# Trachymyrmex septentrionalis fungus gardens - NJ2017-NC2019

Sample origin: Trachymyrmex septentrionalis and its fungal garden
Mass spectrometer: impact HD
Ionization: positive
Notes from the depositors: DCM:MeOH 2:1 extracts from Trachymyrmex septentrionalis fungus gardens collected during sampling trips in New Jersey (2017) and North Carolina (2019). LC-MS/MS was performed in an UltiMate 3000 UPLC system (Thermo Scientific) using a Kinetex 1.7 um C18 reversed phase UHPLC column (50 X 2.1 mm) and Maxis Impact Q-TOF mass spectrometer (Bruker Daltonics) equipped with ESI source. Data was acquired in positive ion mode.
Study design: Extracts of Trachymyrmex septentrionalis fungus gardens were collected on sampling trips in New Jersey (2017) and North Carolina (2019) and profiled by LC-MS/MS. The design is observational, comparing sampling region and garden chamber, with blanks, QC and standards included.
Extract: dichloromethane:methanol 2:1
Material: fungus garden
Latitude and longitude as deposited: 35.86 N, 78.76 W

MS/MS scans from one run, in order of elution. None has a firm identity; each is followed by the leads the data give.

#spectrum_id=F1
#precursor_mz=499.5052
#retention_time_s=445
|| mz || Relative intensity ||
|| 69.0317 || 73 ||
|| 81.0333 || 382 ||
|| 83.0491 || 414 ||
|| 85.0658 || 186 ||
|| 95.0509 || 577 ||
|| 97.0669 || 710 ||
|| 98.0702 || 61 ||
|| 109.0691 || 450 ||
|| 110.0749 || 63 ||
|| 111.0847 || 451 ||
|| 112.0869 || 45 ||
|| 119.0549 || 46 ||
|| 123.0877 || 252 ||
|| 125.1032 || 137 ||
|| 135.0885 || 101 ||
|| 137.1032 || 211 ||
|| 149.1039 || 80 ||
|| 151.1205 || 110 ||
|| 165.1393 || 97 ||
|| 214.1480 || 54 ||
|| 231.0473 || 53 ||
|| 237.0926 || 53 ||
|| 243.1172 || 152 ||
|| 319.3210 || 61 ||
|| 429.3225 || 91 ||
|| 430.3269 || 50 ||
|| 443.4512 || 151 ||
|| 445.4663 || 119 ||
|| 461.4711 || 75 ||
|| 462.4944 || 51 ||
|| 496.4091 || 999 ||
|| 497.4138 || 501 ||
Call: By mass alone: 83.0491 C5H7O+, 81.0333 C5H5O+. No confident formula. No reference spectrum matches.

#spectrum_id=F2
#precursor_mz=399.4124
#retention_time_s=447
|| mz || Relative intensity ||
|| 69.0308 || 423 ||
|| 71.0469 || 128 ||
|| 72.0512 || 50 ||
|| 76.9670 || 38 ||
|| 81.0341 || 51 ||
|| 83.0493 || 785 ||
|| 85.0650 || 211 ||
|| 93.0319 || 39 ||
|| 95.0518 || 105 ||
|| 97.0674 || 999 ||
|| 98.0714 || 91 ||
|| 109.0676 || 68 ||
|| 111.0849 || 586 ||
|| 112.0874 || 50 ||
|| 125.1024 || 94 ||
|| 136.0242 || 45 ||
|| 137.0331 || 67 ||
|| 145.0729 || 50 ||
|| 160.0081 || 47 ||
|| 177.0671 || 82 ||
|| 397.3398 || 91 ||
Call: By mass alone: 85.0650 C5H9O+, 83.0493 C5H7O+. No confident formula. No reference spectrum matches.

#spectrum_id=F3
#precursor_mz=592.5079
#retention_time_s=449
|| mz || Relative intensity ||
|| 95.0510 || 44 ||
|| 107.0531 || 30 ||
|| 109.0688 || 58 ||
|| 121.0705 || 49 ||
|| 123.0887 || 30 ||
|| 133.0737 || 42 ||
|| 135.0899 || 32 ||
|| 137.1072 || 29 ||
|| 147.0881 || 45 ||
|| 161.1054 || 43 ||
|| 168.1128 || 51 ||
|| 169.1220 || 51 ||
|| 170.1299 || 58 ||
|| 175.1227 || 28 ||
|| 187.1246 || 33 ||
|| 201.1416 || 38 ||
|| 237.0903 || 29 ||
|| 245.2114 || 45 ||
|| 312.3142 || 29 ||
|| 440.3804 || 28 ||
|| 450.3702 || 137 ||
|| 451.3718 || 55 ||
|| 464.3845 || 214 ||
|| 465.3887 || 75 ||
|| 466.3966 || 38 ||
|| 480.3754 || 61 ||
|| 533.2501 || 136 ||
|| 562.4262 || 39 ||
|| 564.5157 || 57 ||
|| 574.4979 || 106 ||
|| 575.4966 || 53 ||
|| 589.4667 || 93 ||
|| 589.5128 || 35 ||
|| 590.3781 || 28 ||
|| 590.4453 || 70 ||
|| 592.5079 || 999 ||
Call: By mass alone: 169.1220 C10H17O2+, 168.1128 C8H14N3O+, 137.1072 C8H13N2+. No confident formula. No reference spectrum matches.

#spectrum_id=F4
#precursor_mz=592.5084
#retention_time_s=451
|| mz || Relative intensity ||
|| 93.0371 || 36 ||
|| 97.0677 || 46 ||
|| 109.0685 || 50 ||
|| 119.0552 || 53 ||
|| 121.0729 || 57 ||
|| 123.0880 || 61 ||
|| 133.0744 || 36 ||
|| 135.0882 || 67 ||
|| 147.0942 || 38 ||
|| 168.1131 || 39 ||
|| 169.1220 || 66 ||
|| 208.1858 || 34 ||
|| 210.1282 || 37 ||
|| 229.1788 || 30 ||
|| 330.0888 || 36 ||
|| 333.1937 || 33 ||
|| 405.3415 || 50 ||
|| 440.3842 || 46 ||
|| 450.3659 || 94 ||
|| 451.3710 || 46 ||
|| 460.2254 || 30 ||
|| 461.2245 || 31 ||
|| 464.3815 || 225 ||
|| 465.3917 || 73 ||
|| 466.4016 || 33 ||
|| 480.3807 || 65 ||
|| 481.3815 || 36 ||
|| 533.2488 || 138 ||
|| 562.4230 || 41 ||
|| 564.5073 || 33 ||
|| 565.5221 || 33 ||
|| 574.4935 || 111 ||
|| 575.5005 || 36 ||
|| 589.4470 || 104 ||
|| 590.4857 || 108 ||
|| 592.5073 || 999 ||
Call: By mass alone: 169.1220 C10H17O2+, 168.1131 C8H14N3O+. No confident formula. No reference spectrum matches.

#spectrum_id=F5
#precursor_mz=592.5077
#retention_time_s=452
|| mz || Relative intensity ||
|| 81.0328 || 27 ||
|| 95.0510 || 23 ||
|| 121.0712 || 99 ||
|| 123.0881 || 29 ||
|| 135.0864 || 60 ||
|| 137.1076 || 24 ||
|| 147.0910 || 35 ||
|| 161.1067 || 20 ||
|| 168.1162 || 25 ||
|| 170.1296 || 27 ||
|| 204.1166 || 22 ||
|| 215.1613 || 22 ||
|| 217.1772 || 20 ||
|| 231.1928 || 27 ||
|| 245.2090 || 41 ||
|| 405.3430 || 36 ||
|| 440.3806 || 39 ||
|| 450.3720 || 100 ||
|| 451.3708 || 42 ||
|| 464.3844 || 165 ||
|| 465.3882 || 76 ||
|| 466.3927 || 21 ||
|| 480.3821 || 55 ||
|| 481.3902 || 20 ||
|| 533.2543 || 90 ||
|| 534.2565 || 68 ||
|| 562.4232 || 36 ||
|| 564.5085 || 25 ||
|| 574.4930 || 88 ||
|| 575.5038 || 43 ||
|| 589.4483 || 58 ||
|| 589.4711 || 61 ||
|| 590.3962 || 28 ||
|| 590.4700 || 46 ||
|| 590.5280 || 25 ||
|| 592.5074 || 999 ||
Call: By mass alone: 137.1076 C8H13N2+. No confident formula. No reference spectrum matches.

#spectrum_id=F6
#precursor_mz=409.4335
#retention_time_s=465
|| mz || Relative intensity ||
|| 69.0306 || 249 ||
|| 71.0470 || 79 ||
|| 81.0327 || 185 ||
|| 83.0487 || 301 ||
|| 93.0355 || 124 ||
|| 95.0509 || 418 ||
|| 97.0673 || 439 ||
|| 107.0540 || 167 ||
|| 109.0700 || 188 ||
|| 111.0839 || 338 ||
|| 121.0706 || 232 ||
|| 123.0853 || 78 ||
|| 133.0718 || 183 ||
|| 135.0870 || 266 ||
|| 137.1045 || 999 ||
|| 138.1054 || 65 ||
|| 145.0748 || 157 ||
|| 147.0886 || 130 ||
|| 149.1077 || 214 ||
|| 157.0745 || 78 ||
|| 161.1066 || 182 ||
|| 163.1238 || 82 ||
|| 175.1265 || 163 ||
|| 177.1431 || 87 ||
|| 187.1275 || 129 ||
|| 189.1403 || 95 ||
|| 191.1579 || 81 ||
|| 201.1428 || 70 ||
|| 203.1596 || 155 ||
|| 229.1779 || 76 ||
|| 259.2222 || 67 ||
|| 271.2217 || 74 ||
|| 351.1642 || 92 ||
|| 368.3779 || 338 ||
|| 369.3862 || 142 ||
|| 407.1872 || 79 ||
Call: By mass alone: 149.1077 C9H13N2+, 83.0487 C5H7O+. No confident formula. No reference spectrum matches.

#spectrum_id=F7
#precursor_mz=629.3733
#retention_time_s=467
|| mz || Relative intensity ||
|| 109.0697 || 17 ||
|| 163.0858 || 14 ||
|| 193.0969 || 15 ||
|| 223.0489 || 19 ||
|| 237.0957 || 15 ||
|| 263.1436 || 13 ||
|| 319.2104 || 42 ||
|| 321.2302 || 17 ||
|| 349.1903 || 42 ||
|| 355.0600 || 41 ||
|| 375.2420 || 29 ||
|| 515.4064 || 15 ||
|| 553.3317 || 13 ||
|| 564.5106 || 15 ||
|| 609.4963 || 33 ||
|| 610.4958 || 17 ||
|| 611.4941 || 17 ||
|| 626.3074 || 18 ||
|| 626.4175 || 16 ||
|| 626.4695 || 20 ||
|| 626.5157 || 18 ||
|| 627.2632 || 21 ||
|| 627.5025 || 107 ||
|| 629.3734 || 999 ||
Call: Best ion formula, uncertain: C38H55NaO4P+. This ion alone may not settle the call.

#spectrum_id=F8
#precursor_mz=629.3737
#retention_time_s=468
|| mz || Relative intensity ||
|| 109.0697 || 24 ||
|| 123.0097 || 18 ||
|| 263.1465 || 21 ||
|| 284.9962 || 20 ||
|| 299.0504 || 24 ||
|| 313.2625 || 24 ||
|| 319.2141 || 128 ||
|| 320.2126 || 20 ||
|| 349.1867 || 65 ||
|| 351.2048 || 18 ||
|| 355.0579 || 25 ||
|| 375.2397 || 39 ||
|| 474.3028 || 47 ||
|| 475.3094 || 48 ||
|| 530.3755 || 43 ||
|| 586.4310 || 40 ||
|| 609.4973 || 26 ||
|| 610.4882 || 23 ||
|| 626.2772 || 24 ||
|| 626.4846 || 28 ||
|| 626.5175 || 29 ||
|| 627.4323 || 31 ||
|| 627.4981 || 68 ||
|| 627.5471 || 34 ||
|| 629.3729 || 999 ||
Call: Best ion formula, uncertain: C38H55NaO4P+. This ion alone may not settle the call.
